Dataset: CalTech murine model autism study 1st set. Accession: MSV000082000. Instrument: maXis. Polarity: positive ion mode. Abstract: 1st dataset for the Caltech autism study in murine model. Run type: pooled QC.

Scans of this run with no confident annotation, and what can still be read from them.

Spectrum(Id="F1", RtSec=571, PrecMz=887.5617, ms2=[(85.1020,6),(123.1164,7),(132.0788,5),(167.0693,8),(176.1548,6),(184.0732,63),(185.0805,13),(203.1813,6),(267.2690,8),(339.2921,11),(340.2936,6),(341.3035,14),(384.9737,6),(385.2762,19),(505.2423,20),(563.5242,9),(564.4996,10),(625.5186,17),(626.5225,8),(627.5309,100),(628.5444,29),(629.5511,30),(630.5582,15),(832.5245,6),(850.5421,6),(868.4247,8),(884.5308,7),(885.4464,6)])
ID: Unknown.

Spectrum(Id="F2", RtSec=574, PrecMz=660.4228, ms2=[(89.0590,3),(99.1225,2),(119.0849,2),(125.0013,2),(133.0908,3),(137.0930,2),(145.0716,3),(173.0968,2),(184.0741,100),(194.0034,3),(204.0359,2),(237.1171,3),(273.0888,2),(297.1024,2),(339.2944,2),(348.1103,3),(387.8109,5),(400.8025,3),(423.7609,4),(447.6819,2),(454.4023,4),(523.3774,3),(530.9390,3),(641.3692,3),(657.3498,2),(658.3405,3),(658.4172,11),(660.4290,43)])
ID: A weak lead: PS 28:1, C34H64NO10P, [M+H-H2O]+.
Annotated peaks: m/z 184.0741 C12H10NO+; m/z 454.4023 C31H52NO+; m/z 660.4290 C34H63NO9P+ precursor

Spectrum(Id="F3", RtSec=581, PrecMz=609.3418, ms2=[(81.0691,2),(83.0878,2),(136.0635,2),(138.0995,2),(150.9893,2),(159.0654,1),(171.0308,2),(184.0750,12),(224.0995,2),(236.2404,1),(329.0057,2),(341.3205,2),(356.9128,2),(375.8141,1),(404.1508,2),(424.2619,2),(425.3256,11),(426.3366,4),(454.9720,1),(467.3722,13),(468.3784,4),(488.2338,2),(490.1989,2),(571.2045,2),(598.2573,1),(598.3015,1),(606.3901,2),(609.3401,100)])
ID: No annotation.

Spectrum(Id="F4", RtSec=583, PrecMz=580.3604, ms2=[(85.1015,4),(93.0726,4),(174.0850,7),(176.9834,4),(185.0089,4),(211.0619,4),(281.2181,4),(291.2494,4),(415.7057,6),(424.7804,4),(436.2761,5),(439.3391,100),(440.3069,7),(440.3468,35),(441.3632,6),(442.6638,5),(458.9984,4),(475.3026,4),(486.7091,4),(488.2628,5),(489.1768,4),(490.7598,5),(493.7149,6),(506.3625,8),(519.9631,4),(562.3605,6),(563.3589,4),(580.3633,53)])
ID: Ion formula probably C28H55NO9P+.
Annotated peaks: m/z 439.3391 C26H47O5+; m/z 440.3468 C22H51NO5P+; m/z 580.3633 C28H55NO9P+ precursor

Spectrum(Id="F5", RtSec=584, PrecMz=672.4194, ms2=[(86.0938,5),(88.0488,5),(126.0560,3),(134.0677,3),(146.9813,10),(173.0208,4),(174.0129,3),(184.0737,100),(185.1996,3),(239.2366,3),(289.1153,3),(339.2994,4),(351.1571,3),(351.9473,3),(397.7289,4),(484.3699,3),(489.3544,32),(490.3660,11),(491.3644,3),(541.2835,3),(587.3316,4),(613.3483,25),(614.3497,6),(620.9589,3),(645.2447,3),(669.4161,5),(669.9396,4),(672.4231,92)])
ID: Ion formula probably C33H64NNaO9P+.
Annotated peaks: m/z 146.9813 C2H5NaO4P+; m/z 613.3483 C30H55NaO9P+ (C3H9N lost); m/z 672.4231 C33H64NNaO9P+ precursor

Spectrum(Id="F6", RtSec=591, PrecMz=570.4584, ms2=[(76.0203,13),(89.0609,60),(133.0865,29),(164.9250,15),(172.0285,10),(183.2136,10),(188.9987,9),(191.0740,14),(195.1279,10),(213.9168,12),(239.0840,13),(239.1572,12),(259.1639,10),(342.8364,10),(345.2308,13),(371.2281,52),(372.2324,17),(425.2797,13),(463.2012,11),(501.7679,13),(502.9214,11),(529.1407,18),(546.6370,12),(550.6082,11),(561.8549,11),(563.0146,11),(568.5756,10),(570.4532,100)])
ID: Ion formula probably C29H64NO9+. This spectrum alone may not be enough to confirm it.

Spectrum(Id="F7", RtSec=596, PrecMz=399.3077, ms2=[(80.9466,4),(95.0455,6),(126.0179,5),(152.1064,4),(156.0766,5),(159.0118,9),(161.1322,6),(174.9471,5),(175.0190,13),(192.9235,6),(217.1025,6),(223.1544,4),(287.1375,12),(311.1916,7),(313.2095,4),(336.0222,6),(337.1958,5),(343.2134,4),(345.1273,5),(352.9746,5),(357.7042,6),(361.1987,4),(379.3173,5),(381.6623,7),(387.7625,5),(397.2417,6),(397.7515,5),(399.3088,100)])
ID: Ion formula probably C21H44NaO5+. Another ion of the same compound would help confirm this.

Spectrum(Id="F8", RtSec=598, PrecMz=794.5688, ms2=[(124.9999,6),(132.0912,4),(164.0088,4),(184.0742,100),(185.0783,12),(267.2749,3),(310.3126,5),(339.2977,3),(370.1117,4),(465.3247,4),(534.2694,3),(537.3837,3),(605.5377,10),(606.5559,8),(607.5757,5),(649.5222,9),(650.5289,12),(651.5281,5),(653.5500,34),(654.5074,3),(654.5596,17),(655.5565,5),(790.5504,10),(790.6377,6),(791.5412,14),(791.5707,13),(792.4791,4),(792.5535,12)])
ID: Ion formula probably C45H81NO8P+. This spectrum alone may not be enough to confirm it.
Annotated peaks: m/z 124.9999 C2H6O4P+; m/z 184.0742 C12H10NO+; m/z 607.5757 C43H75O+; m/z 653.5500 C43H73O4+

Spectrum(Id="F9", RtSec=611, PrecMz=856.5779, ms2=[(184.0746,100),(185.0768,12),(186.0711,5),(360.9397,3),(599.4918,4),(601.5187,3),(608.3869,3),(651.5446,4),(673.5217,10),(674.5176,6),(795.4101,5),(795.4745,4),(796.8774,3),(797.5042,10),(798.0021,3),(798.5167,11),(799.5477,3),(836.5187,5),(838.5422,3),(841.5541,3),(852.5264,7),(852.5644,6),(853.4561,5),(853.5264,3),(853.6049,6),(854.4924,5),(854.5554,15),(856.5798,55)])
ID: C50H83NO8P+; most likely C50H82NO8P as [M+H]+. No structure assigned. This scan alone may not settle the call.
Annotated peaks: m/z 184.0746 C12H10NO+; m/z 797.5042 C47H74O8P+ (C3H9N lost); m/z 798.5167 C47H75O8P+•; m/z 856.5798 C50H83NO8P+ precursor

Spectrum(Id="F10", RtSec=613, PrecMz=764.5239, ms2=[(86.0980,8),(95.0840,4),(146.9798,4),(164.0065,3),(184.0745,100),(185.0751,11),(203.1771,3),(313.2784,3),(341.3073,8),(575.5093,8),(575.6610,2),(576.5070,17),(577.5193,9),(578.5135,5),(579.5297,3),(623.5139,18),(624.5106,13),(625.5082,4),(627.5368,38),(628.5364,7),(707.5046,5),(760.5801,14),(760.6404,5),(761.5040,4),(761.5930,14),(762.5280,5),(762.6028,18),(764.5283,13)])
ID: C43H75NO8P+; most likely C43H74NO8P as [M+H]+. No structure assigned.
Annotated peaks: m/z 95.0840 C7H11+; m/z 184.0745 C12H10NO+; m/z 577.5193 C37H69O4+; m/z 623.5139 C38H72O4P+; m/z 624.5106 C37H71NO4P+; m/z 627.5368 C41H71O4+; m/z 764.5283 C43H75NO8P+ precursor

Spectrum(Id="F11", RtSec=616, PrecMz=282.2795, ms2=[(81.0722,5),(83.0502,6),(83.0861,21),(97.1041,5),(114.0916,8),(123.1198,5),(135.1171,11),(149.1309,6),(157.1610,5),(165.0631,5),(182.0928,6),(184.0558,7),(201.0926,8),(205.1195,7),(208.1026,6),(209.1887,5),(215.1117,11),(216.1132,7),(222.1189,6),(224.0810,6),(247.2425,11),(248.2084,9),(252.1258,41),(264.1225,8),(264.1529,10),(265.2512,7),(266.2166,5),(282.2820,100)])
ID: Precursor loses NH3 to 265.2512, H2O + NH3 to 247.2425.

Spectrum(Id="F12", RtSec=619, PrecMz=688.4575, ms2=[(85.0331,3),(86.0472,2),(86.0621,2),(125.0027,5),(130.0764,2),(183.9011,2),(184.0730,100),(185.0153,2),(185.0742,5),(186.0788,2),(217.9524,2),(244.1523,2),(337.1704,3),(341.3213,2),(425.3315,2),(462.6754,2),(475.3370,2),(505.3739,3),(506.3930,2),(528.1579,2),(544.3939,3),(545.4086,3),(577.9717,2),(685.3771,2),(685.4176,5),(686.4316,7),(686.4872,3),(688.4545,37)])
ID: Ion formula probably C36H67NO9P+. This scan alone may not settle the call.
Annotated peaks: m/z 184.0730 C5H15NO4P+; m/z 688.4545 C36H67NO9P+ precursor

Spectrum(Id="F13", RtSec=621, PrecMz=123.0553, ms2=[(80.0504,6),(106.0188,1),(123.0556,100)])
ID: Composition C6H7N2O+; not identified further. This scan alone may not settle the call.

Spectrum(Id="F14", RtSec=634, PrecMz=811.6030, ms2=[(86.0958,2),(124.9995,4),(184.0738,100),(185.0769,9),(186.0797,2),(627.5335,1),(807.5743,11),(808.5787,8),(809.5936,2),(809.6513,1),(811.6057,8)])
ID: Likely the lipid PC 38:4 (C46H84NO8P, [M+H]+). The selected precursor is its M+1 isotope peak.

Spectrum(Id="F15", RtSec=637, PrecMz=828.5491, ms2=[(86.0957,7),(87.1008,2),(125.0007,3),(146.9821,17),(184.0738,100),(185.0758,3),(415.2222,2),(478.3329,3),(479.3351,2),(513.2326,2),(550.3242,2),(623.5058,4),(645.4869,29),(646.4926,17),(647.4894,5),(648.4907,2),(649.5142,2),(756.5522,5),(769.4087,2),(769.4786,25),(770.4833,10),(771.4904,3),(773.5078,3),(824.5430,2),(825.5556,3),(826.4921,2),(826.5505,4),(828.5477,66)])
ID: Ion formula probably C46H80NNaO8P+.
Annotated peaks: m/z 86.0957 C5H12N+; m/z 146.9821 C2H5NaO4P+; m/z 769.4786 C43H71NaO8P+ (C3H9N lost); m/z 828.5477 C46H80NNaO8P+ precursor

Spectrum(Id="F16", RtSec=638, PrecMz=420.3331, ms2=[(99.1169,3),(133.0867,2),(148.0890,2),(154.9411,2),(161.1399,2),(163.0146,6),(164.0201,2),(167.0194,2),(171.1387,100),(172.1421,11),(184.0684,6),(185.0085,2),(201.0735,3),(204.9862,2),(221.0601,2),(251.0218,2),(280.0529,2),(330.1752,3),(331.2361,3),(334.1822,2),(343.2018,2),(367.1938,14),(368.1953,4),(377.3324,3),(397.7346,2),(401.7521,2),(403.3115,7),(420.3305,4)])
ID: Ion formula probably C22H46NO6+. This scan alone may not settle the call.

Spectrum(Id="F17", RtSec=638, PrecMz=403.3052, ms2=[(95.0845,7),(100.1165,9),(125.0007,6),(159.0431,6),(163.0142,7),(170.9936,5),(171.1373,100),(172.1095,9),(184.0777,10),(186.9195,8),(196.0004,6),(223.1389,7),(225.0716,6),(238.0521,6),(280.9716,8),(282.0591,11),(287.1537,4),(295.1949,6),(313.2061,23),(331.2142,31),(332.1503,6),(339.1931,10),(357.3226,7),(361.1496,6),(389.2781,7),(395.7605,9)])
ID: [M+H]+ of C22H42O6; a weak lead is Triethylene glycol bis(2-ethylhexanoate), CCCCC(CC)C(=O)OCCOCCOCCOC(=O)C(CC)CCCC or something close to it.
Possible structures for C22H42O6 [M+H]+ (probability): Triethylene glycol bis(2-ethylhexanoate), CCCCC(CC)C(=O)OCCOCCOCCOC(=O)C(CC)CCCC (14%); none of these (86%)
Annotated peaks: m/z 95.0845 C7H11+; m/z 171.1373 C10H19O2+

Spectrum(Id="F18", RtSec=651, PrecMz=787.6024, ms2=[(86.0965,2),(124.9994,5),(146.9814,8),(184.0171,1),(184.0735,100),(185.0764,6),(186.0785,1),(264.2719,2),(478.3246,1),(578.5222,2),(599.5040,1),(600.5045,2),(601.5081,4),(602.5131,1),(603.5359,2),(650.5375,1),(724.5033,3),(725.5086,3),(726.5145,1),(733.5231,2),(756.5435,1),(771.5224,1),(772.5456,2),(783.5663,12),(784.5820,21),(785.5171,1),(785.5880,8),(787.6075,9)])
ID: Composition C44H85NO8P+; not identified further. Likely class: Glycerophospholipids. The selected precursor is its M+1 isotope peak.

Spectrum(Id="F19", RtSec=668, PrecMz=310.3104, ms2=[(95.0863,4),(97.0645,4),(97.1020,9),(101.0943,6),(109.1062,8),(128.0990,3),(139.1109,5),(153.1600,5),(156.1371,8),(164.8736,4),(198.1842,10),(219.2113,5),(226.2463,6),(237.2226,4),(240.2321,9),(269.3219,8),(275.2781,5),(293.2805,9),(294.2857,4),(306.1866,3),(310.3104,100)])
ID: Ion formula probably C20H40NO+.
